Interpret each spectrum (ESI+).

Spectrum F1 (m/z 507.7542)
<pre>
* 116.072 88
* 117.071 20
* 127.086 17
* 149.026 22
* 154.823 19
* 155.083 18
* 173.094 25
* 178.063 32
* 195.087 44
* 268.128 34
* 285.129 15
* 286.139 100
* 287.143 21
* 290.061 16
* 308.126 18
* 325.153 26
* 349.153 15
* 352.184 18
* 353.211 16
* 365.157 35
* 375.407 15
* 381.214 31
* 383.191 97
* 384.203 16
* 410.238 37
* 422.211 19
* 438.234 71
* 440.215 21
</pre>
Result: By mass alone: 117.071 C9H9+, 116.072 C5H10NO2+. RT 3.0 min.

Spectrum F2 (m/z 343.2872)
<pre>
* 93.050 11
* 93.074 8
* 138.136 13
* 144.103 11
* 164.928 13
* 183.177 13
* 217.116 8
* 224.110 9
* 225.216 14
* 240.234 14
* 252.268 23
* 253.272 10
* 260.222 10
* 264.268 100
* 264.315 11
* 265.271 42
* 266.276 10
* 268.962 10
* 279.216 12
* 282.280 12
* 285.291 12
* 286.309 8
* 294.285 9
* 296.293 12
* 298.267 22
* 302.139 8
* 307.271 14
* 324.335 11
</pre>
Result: Mass differences fit CH3NO to 298.267. RT 7.4 min.

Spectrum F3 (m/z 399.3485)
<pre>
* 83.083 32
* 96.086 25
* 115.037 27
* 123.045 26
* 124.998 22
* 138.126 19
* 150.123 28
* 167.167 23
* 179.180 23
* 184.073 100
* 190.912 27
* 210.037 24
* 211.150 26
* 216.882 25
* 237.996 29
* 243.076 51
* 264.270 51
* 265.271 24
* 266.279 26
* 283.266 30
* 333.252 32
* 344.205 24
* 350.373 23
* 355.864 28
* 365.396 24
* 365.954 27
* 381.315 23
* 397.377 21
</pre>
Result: By mass alone: 150.123 C5H16N3O2+, 123.045 C7H7O2+. RT 8.7 min.

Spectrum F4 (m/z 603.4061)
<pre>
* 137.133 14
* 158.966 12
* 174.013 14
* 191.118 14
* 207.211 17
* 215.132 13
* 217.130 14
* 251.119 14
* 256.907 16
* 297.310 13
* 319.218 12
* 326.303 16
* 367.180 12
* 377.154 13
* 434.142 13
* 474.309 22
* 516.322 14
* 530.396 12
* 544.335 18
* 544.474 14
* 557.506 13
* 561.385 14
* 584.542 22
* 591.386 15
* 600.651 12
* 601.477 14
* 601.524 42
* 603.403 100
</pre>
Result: Mass differences fit C3H9N to 544.335. By mass alone: 137.133 C10H17+. RT 11.9 min.

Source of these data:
Source given for the study: Homo sapiens
Acquired on: maXis
Preparation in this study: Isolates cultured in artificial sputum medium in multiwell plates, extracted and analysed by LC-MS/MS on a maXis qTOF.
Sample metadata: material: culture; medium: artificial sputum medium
Data set: CF Strains ASM Media
